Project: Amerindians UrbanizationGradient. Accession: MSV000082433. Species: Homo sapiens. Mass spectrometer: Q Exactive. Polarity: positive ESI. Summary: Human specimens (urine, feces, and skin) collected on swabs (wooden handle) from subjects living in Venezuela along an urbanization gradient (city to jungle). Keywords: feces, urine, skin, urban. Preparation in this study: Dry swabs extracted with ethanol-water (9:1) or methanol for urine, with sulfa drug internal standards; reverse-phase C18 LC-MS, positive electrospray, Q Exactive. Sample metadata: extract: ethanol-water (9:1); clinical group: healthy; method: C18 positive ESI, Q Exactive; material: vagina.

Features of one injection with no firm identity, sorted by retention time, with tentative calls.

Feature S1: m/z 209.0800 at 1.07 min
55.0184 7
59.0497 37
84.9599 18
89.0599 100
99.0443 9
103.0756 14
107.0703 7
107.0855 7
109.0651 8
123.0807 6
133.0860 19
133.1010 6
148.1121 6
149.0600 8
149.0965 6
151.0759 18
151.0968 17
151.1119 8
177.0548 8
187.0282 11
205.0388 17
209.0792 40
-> Best ion formula, uncertain: C11H13O4+. A better scan would help confirm this. Estimated probability 0.83.
Fragment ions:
  209.0792: C11H13O4+ (precursor)
  177.0548: C10H9O3+
  151.0759: C9H11O2+
  149.0600: C9H9O2+
  123.0807: C8H11O+
  109.0651: C7H9O+
  107.0855: C8H11+
  99.0443: C5H7O2+
  89.0599: C4H9O2+
  59.0497: C3H7O+
  55.0184: C3H3O+

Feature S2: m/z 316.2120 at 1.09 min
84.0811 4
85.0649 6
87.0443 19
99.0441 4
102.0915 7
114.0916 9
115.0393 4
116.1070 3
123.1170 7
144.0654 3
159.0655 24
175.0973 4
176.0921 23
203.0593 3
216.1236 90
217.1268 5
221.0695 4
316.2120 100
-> Tentatively COC(=O)CCC(=O)OCCN1C(C)(C)CC(O)CC1(C)C (C16H29NO5, [M+H]+). Estimated probability 0.63.
Fragment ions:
  316.2120: C16H30NO5+ (precursor)
  216.1236: C10H18NO4+
  176.0921: C7H14NO4+
  175.0973: C8H15O4+
  159.0655: C7H11O4+
  123.1170: C9H15+
  115.0393: C5H7O3+
  114.0916: C6H12NO+
  102.0915: C5H12NO+
  99.0441: C5H7O2+
  87.0443: C4H7O2+
  85.0649: C5H9O+
  84.0811: C5H10N+
Candidates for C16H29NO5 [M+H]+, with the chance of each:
  COC(=O)CCC(=O)OCCN1C(C)(C)CC(O)CC1(C)C (0.63)
  C=C(CC(=O)OC)OOCCN1C(C)(C)CC(O)CC1(C)C (0.06)
  COC(=O)CCC(=O)OCCN1C(C)(C)CCC(O)C1(C)C (0.03)
  not listed (0.28)

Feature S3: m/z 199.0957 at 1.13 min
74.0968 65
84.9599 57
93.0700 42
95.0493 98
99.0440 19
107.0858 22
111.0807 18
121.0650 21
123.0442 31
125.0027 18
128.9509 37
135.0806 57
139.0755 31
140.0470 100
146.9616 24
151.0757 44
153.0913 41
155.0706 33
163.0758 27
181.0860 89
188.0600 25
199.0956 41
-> Composition C10H15O4+; not identified further. A better scan would help confirm this. Estimated probability 0.97.
Fragment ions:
  199.0956: C10H15O4+ (precursor)
  181.0860: C10H13O3+
  163.0758: C10H11O2+
  155.0706: C8H11O3+
  153.0913: C9H13O2+
  151.0757: C9H11O2+
  140.0470: C7H8O3+•
  139.0755: C8H11O2+
  135.0806: C9H11O+
  123.0442: C7H7O2+
  121.0650: C8H9O+
  111.0807: C7H11O+
  107.0858: C8H11+
  99.0440: C5H7O2+
  95.0493: C6H7O+
  93.0700: C7H9+

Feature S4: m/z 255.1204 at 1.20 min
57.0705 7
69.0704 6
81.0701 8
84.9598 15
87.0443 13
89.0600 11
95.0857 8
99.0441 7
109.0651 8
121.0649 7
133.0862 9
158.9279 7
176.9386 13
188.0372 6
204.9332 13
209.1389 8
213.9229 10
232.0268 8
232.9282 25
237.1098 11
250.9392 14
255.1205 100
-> Ion C11H20NaO5+, likely [M+Na]+ of C11H20O5; structure open. A better scan would help confirm this. Estimated probability 0.76.
Fragment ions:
  255.1205: C11H20NaO5+ (precursor)
  237.1098: C11H18NaO4+
  133.0862: C6H13O3+
  121.0649: C8H9O+
  109.0651: C7H9O+
  99.0441: C5H7O2+
  95.0857: C7H11+
  89.0600: C4H9O2+
  87.0443: C4H7O2+
  81.0701: C6H9+
  69.0704: C5H9+
  57.0705: C4H9+

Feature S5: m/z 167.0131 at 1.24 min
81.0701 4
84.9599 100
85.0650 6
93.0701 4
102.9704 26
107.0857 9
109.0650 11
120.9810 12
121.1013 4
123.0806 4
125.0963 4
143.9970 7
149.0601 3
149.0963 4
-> Likely inorganic or metal-containing ion. Estimated probability 0.80.

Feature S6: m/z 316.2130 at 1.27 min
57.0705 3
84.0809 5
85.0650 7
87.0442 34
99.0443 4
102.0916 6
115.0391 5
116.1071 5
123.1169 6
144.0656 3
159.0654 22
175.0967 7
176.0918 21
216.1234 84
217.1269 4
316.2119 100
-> Tentatively COC(=O)CCC(=O)OCCN1C(C)(C)CC(O)CC1(C)C (C16H29NO5, [M+H]+). Estimated probability 0.63.
Fragment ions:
  316.2119: C16H30NO5+ (precursor)
  216.1234: C10H18NO4+
  176.0918: C7H14NO4+
  175.0967: C8H15O4+
  159.0654: C7H11O4+
  123.1169: C9H15+
  116.1071: C6H14NO+
  115.0391: C5H7O3+
  102.0916: C5H12NO+
  99.0443: C5H7O2+
  87.0442: C4H7O2+
  85.0650: C5H9O+
  84.0809: C5H10N+
Candidates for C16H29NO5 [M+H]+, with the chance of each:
  COC(=O)CCC(=O)OCCN1C(C)(C)CC(O)CC1(C)C (0.63)
  C=C(CC(=O)OC)OOCCN1C(C)(C)CC(O)CC1(C)C (0.06)
  COC(=O)CCC(=O)OCCN1C(C)(C)CCC(O)C1(C)C (0.03)
  not listed (0.28)

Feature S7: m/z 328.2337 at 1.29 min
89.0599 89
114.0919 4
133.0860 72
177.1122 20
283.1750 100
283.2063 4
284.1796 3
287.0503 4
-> Tentatively CCOCCOCCOCCOCCOCCOCCO (C14H30O7, [M+NH4]+). Class: Organooxygen compounds. Estimated probability 0.62.
Fragment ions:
  283.1750: C12H27O7+
  177.1122: C8H17O4+
  133.0860: C6H13O3+
  89.0599: C4H9O2+
Candidates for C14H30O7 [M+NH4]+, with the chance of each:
  CCOCCOCCOCCOCCOCCOCCO (0.62)
  not listed (0.38)

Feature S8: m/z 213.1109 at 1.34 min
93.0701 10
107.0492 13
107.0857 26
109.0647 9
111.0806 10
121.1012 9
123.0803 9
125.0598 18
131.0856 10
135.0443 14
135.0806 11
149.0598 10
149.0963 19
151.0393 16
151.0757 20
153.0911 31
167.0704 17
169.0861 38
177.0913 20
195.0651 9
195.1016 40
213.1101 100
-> Losses from the precursor: H2O to 195.1016, C2H6O to 167.0704. By mass alone: 107.0857 C8H11+, 93.0701 C7H9+. No formula scored well. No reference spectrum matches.

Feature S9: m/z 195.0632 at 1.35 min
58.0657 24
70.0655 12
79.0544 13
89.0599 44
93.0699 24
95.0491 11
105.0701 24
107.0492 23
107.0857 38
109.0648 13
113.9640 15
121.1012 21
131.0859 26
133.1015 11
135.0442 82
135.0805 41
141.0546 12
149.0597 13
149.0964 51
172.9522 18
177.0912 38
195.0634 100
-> By mass alone: 93.0699 C7H9+, 89.0599 C4H9O2+, 79.0544 C6H7+, 58.0657 C3H8N+. Commonly read as 89.0599 (polyethylene glycol unit), though other structures fit. No formula scored well. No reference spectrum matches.

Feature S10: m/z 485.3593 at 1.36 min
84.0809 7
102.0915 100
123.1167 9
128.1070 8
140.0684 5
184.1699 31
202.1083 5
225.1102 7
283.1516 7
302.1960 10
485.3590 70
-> Likely CC1(C)CC(OC(=O)CCC(=O)OC2CC(C)(C)N(CCO)C(C)(C)C2)CC(C)(C)N1CCO (C26H48N2O6, [M+H]+). Class: Piperidines. Estimated probability 0.71.
Fragment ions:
  485.3590: C26H49N2O6+ (precursor)
  302.1960: C15H28NO5+ (piece *OC(=O)CCC(=O)OC1CC(C)(C)N(CCO)C(C)(C)C1)
  202.1083: C9H16NO4+
  184.1699: C11H22NO+ (piece *C1CC(C)(C)N(CCO)C(C)(C)C1)
  128.1070: C7H14NO+
  123.1167: C9H15+
  102.0915: C5H12NO+
  84.0809: C5H10N+ tetrahydropyridinium (piperidine type)
Candidates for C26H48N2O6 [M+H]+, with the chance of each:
  CC1(C)CC(OC(=O)CCC(=O)OC2CC(C)(C)N(CCO)C(C)(C)C2)CC(C)(C)N1CCO (0.71)
  CCON1C(C)(C)CC(OC(=O)CCC(=O)OC2CC(C)(C)N(OCC)C(C)(C)C2)CC1(C)C (0.04)
  not listed (0.25)

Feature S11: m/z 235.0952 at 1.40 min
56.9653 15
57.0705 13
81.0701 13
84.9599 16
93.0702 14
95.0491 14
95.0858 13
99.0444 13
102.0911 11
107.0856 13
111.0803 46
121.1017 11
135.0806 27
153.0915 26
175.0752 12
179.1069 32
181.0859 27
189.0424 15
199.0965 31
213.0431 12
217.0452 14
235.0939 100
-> Losses from the precursor: C2H4O2 to 175.0752. By mass alone: 107.0856 C8H11+, 99.0444 C5H7O2+, 95.0858 C7H11+, 93.0702 C7H9+, 81.0701 C6H9+, 57.0705 C4H9+. No formula scored well. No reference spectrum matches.

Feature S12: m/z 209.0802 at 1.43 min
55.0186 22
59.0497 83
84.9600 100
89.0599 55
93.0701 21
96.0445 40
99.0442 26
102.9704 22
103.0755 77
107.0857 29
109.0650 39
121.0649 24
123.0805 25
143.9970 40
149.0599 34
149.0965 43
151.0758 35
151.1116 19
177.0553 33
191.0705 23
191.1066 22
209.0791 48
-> Best ion formula, uncertain: C11H13O4+. A better scan would help confirm this. Estimated probability 0.81.
Fragment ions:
  209.0791: C11H13O4+ (precursor)
  191.0705: C11H11O3+
  177.0553: C10H9O3+
  151.0758: C9H11O2+
  149.0599: C9H9O2+
  123.0805: C8H11O+
  121.0649: C8H9O+
  109.0650: C7H9O+
  107.0857: C8H11+
  99.0442: C5H7O2+
  93.0701: C7H9+
  89.0599: C4H9O2+
  59.0497: C3H7O+
  55.0186: C3H3O+

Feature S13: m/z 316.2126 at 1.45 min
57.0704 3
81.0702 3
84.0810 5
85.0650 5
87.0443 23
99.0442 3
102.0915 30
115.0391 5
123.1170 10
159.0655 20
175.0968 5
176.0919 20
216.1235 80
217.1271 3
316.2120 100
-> Tentatively COC(=O)CCC(=O)OCCN1C(C)(C)CC(O)CC1(C)C (C16H29NO5, [M+H]+). Estimated probability 0.64.
Fragment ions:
  316.2120: C16H30NO5+ (precursor)
  216.1235: C10H18NO4+
  176.0919: C7H14NO4+
  175.0968: C8H15O4+
  159.0655: C7H11O4+
  123.1170: C9H15+
  115.0391: C5H7O3+
  102.0915: C5H12NO+
  99.0442: C5H7O2+
  87.0443: C4H7O2+
  85.0650: C5H9O+
  84.0810: C5H10N+
Candidates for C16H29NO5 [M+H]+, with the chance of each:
  COC(=O)CCC(=O)OCCN1C(C)(C)CC(O)CC1(C)C (0.64)
  C=C(CC(=O)OC)OOCCN1C(C)(C)CC(O)CC1(C)C (0.06)
  COC(=O)CCC(=O)OCCN1C(C)(C)CCC(O)C1(C)C (0.03)
  not listed (0.27)

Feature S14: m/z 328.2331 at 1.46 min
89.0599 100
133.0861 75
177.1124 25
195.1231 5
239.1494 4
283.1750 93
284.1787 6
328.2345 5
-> Tentatively CCOCCOCCOCCOCCOCCOCCO (C14H30O7, [M+NH4]+). Class: Organooxygen compounds. Estimated probability 0.63.
Fragment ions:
  328.2345: C14H34NO7+ (precursor)
  283.1750: C12H27O7+
  239.1494: C10H23O6+
  195.1231: C8H19O5+
  177.1124: C8H17O4+
  133.0861: C6H13O3+
  89.0599: C4H9O2+
Candidates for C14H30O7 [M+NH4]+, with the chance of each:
  CCOCCOCCOCCOCCOCCOCCO (0.63)
  not listed (0.37)

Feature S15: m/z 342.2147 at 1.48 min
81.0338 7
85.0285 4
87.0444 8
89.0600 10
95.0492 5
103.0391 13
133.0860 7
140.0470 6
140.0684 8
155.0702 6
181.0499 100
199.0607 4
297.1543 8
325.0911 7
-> Best ion formula, uncertain: C14H32NO8+. Estimated probability 0.67.
Fragment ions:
  297.1543: C12H25O8+
  181.0499: C9H9O4+
  155.0702: C8H11O3+
  133.0860: C6H13O3+
  103.0391: C4H7O3+
  95.0492: C6H7O+
  89.0600: C4H9O2+
  87.0444: C4H7O2+
  85.0285: C4H5O2+
  81.0338: C5H5O+

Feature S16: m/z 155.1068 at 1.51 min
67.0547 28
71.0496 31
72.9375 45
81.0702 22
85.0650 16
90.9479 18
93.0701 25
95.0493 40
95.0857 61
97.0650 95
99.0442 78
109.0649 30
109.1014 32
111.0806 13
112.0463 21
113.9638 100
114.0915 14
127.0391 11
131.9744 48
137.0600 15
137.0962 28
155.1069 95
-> Composition C9H15O2+; not identified further. Possibly formed in the source. Estimated probability 1.00.
Fragment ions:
  155.1069: C9H15O2+ (precursor)
  137.0962: C9H13O+
  111.0806: C7H11O+
  109.1014: C8H13+
  109.0649: C7H9O+
  99.0442: C5H7O2+
  97.0650: C6H9O+
  95.0857: C7H11+
  95.0493: C6H7O+
  93.0701: C7H9+
  85.0650: C5H9O+
  81.0702: C6H9+
  71.0496: C4H7O+
  67.0547: C5H7+

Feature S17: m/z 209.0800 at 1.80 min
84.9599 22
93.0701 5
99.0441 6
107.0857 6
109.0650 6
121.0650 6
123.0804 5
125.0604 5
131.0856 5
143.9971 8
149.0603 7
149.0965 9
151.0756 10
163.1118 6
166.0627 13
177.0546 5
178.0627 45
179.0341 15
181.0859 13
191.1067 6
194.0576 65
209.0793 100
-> Losses from the precursor: CO to 181.0859. By mass alone: 149.0965 C10H13O+, 131.0856 C10H11+, 125.0604 C7H9O2+, 121.0650 C8H9O+, 109.0650 C7H9O+, 107.0857 C8H11+, 93.0701 C7H9+. No formula scored well. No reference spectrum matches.

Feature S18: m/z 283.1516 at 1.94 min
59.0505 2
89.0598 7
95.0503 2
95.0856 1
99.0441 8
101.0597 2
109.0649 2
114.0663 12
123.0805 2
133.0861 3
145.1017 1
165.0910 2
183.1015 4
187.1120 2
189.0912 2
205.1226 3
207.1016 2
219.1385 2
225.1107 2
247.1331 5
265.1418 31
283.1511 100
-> Best ion formula, uncertain: C13H24NaO5+. A better scan would help confirm this. Estimated probability 0.84.
Fragment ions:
  283.1511: C13H24NaO5+ (precursor)
  265.1418: C13H22NaO4+
  225.1107: C10H18NaO4+
  205.1226: C13H17O2+
  187.1120: C13H15O+
  183.1015: C10H15O3+
  165.0910: C10H13O2+
  145.1017: C11H13+
  133.0861: C6H13O3+
  123.0805: C8H11O+
  109.0649: C7H9O+
  101.0597: C5H9O2+
  99.0441: C5H7O2+
  95.0856: C7H11+
  95.0503: C6H7O+
  89.0598: C4H9O2+

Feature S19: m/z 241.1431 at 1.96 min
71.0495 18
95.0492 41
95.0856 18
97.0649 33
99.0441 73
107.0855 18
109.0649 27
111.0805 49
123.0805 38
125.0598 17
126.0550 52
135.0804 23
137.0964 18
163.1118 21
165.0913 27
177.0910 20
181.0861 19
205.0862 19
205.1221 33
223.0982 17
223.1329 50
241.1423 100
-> Composition C13H21O4+; not identified further. A better scan would help confirm this. Estimated probability 0.97.
Fragment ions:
  241.1423: C13H21O4+ (precursor)
  223.1329: C13H19O3+
  205.1221: C13H17O2+
  181.0861: C10H13O3+
  177.0910: C11H13O2+
  165.0913: C10H13O2+
  163.1118: C11H15O+
  137.0964: C9H13O+
  135.0804: C9H11O+
  125.0598: C7H9O2+
  123.0805: C8H11O+
  111.0805: C7H11O+
  109.0649: C7H9O+
  107.0855: C8H11+
  99.0441: C5H7O2+
  97.0649: C6H9O+
  95.0856: C7H11+
  95.0492: C6H7O+
  71.0495: C4H7O+
Candidates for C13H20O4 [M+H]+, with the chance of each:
  tridecane-2,5,8,11-tetrone, CCC(=O)CCC(=O)CCC(=O)CCC(C)=O (0.09)
  tridecane-2,5,8,12-tetrone, CC(=O)CCCC(=O)CCC(=O)CCC(C)=O (0.05)
  tridecane-2,5,9,12-tetrone, CC(=O)CCC(=O)CCCC(=O)CCC(C)=O (0.05)
  not listed (0.81)

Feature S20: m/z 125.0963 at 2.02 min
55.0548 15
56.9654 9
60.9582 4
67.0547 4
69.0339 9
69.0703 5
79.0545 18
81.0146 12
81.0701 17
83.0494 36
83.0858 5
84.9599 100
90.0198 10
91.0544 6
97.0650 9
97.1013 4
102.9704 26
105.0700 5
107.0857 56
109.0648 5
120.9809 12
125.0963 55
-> Ion C8H13O+, likely [M+H]+ of C8H12O; structure open.

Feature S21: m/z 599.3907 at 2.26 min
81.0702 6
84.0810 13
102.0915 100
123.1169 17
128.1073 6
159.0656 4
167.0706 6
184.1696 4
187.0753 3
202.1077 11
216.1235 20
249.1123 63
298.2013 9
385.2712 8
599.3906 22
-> By mass alone: 128.1073 C7H14NO+, 123.1169 C9H15+, 84.0810 C5H10N+, 81.0702 C6H9+. Candidate ion formulas, none certain: C31H55N2O9+ (score 0.29, explains 100%). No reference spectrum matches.

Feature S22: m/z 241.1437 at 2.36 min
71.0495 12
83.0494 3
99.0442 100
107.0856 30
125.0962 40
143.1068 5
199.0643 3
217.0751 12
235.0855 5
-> Ion C13H21O4+, likely [M+H]+ of C13H20O4; structure open. Estimated probability 0.84.
Fragment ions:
  143.1068: C8H15O2+
  125.0962: C8H13O+
  107.0856: C8H11+
  99.0442: C5H7O2+
  71.0495: C4H7O+
Candidates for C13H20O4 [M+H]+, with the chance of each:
  6,6-dimethylundecane-2,5,7,10-tetrone, CC(=O)CCC(=O)C(C)(C)C(=O)CCC(C)=O (in silico) (0.13)
  tridecane-2,5,9,12-tetrone, CC(=O)CCC(=O)CCCC(=O)CCC(C)=O (0.08)
  CC12CCC3(OO1)C(C)(C)CCC(=O)C3(C)O2 (0.03)
  not listed (0.76)
